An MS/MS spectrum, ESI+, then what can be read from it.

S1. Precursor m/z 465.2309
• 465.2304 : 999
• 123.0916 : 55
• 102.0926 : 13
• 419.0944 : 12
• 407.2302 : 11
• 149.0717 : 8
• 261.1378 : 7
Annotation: Composition C19H38NaO11+; not identified further. This ion alone may not settle the call. Observed at 2.6 min.

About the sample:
Source: Homo sapiens
MS platform: Q Exactive
Study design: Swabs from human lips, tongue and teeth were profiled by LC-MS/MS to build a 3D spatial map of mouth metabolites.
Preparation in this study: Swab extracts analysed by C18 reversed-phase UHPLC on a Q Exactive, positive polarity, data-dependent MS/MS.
Material: mouth swab
Method: C18 RP-UHPLC, Q Exactive, positive mode
Project: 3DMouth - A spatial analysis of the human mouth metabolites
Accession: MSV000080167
